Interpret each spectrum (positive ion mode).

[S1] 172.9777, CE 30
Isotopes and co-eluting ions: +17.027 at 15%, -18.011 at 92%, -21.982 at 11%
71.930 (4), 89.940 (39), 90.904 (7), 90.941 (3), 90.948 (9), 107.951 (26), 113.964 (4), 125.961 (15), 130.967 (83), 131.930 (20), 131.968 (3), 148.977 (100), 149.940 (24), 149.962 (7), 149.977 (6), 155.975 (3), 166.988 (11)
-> Reads as inorganic or metal-containing ion. Estimated probability 0.80. Retention 0.1 min.

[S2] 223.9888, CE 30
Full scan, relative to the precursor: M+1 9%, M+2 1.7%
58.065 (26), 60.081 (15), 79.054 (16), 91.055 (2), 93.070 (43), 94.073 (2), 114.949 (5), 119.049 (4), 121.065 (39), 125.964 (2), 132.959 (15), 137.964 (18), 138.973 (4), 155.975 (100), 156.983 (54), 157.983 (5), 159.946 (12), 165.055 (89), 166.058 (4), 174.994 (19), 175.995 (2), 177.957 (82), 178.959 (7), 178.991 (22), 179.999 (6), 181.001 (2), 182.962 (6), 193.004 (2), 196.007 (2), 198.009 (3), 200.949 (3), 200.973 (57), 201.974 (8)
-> No confident formula. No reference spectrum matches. Retention 0.1 min.

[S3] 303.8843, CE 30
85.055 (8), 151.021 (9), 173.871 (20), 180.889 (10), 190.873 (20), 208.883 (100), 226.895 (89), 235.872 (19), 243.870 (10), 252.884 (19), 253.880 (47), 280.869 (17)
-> Reads as inorganic or metal-containing ion. Estimated probability 0.80. Retention 0.1 min.

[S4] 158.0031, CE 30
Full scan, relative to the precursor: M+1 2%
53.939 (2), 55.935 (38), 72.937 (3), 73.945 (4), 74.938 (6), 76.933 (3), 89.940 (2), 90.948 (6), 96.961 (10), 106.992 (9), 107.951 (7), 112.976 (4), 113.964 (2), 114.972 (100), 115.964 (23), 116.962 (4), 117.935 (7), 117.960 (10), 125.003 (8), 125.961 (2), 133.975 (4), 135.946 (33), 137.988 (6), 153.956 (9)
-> Reads as inorganic or metal-containing ion. Estimated probability 0.80. Retention 0.1 min.

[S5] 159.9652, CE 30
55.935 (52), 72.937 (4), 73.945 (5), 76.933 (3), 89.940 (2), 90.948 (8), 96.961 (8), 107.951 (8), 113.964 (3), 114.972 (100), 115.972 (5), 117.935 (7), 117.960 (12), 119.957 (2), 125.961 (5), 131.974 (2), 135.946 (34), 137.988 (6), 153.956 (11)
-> Reads as inorganic or metal-containing ion. Estimated probability 0.80. The spectrum may be mixed. Retention 0.1 min.

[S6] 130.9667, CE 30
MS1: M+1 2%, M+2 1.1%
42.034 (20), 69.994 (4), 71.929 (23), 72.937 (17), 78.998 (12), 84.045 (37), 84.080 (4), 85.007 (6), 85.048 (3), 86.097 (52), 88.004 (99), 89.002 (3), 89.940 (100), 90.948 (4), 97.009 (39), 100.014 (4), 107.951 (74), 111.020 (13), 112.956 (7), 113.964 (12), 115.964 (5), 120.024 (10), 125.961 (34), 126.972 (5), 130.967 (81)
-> Probably not a sample metabolite as such: iron adduct ion, FeC2H5NO2+. Estimated probability 0.97. Retention 0.1 min.

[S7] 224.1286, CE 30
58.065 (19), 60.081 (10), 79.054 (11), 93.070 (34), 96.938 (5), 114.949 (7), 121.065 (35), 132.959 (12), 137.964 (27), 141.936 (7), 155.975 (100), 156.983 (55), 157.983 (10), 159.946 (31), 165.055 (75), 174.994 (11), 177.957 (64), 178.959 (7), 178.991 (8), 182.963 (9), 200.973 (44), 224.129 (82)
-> Tentative composition C12H18NO3+. Much of the strong signal is not assigned to this ion. The spectrum may be mixed. Retention 0.1 min.

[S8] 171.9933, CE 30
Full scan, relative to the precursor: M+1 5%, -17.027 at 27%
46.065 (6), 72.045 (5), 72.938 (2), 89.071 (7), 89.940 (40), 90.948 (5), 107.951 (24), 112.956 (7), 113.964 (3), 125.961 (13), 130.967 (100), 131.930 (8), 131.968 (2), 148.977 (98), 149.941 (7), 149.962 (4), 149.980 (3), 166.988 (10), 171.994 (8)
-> Reads as inorganic or metal-containing ion. Estimated probability 0.80. Retention 0.1 min.

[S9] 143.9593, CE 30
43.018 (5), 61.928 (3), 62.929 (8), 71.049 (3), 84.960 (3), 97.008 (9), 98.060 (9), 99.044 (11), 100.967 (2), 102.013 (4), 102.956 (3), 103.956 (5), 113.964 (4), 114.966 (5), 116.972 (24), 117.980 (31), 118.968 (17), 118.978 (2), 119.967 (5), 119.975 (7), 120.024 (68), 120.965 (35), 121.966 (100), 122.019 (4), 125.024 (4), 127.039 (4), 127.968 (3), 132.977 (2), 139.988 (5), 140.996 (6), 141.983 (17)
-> No confident formula. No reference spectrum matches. Retention 0.1 min.

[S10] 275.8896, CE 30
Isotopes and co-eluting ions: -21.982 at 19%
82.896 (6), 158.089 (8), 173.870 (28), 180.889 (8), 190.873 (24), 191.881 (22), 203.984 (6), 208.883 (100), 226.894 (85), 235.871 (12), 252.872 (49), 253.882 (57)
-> Reads as inorganic or metal-containing ion. Estimated probability 0.80. Retention 0.1 min.

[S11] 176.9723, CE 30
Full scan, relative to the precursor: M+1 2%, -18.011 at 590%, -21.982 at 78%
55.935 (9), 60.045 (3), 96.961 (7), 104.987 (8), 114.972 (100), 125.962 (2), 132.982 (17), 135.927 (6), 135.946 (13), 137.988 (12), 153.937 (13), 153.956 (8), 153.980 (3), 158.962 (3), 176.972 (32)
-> Reads as inorganic or metal-containing ion. Estimated probability 0.80. Retention 0.1 min.

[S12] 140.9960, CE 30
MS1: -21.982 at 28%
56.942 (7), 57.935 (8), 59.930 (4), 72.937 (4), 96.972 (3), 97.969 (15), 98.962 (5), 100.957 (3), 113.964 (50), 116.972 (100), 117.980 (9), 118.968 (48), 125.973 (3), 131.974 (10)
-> Reads as inorganic or metal-containing ion. Estimated probability 0.80. Retention 0.1 min.

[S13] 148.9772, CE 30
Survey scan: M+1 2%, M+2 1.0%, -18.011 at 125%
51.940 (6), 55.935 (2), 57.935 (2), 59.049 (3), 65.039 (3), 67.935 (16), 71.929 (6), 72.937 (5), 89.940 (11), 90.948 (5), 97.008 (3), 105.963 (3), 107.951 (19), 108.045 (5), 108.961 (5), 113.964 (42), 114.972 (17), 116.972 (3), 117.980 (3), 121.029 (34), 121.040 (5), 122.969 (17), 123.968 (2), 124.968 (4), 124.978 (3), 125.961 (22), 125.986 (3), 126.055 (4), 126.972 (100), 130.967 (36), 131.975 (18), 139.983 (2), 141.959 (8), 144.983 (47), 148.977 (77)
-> Reads as inorganic or metal-containing ion. Estimated probability 0.80. Retention 0.1 min.

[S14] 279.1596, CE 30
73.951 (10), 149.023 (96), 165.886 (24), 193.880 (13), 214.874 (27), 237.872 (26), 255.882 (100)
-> Ion C16H23O4+, likely [M+H]+ of C16H22O4; structure open. Much of the strong signal is not assigned to this ion. The spectrum may be mixed. Retention 0.1 min.

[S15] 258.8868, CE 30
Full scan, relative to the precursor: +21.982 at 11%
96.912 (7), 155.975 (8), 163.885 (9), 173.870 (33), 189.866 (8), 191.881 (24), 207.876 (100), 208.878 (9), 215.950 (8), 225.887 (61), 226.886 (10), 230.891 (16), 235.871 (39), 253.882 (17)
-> Probably not a sample metabolite as such: iron adduct ion, Fe2C4H5NO5+. Estimated probability 0.76. Retention 0.1 min.

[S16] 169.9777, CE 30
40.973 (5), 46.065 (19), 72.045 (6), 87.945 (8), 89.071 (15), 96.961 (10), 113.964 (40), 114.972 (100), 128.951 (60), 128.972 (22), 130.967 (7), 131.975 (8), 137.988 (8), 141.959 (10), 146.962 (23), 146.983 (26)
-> Reads as inorganic or metal-containing ion. Estimated probability 0.80. The spectrum may be mixed. Retention 0.1 min.

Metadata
MS platform: Thermo Orbitrap Exploris 120
Sample: group: psychrophile; method: positive ion mode; strain: isolate B61; material: sterilized milk culture; treatment: psychrophilic isolate inoculated, 6.5 C for 10 days; chromatography: Reversed phase; ACQUITY UPLC HSS T3 (150 x 2.1mm,1.8um)
Data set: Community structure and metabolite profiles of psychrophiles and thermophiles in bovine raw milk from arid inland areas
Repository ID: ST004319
